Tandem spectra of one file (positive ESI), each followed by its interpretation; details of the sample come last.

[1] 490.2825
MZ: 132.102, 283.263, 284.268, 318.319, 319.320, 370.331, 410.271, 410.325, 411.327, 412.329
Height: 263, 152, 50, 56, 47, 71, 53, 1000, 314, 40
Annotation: Ion C22H45NNaO7S+, likely [M+Na]+ of C22H45NO7S; structure open. tR 6.9 min.
Annotated peaks: 132.102 C6H14NO2+; 283.263 C18H35O2+; 410.271 C21H41NNaO3S+ (CH4O4 lost); 410.325 C22H45NNaO4+ (SO3 lost)
Possible structures for C22H45NO7S [M+Na]+ (probability): CCCCCCCCCCCCCCCC(=O)OCCN(CCO)CCOS(=O)(=O)O (in silico), p=20%; something else, p=80%

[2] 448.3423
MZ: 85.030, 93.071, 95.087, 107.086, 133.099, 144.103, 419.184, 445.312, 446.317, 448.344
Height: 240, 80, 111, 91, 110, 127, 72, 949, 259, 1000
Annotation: Ion formula C27H46NO4+; adduct and structure open. A better scan would help confirm this. Much of the strong signal is not assigned to this ion. tR 6.6 min.

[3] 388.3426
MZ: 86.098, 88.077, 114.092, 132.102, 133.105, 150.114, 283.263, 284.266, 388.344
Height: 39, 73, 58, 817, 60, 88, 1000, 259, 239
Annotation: [M+H]+ of C22H45NO4; probably 2-[bis(2-hydroxyethyl)amino]ethyl hexadecanoate, CCCCCCCCCCCCCCCC(=O)OCCN(CCO)CCO or a near isomer. Likely class: Fatty Acyls. tR 6.7 min.
Annotated peaks: 88.077 C4H10NO+; 114.092 C6H12NO+; 132.102 C6H14NO2+; 283.263 C18H35O2+; 388.344 precursor
Possible structures for C22H45NO4 [M+H]+ (probability): 2-[bis(2-hydroxyethyl)amino]ethyl hexadecanoate, CCCCCCCCCCCCCCCC(=O)OCCN(CCO)CCO, p=71%; something else, p=29%

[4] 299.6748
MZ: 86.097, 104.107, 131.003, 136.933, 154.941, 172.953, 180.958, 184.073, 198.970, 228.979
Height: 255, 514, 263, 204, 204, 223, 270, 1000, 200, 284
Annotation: Fragments with one fitting formula: 86.097 C5H12N+. tR 7.0 min.

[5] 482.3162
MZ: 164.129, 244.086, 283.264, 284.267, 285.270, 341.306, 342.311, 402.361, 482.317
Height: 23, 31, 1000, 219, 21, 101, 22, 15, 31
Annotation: Ranked ion formulas (unconfirmed): C23H50NO5P2+ 0.09. tR 6.9 min.

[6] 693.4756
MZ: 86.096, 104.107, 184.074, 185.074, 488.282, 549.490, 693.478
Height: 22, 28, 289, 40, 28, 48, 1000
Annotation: Fragments with one fitting formula: 104.107 C5H14NO+, 86.096 C5H12N+. tR 7.1 min.

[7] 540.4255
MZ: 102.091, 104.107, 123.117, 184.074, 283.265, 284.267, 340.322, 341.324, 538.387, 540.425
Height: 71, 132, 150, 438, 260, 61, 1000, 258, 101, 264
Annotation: Fragments with one fitting formula: 123.117 C9H15+, 104.107 C5H14NO+. tR 7.3 min.

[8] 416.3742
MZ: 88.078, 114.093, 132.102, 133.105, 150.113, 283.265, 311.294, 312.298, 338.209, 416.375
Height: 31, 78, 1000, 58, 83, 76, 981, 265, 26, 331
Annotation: [M+H]+ of C24H49NO4; a weak lead is CCCCCCCCCCCCCCCCCC(=O)OCCN(CCO)CCO or something close to it. Likely class: Fatty Acyls. tR 7.3 min.
Annotated peaks: 132.102 C6H14NO2+; 150.113 C6H16NO3+; 283.265 C18H35O2+; 311.294 C20H39O2+; 416.375 precursor
Possible structures for C24H49NO4 [M+H]+ (probability): CCCCCCCCCCCCCCCCCC(=O)OCCN(CCO)CCO, p=62%; something else, p=38%

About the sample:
Sample origin: Mus musculus
Mass spectrometer: impact
Preparation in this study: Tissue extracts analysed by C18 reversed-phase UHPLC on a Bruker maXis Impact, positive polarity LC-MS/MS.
Material: vagina
Method: C18 RP-UHPLC positive maXis Impact
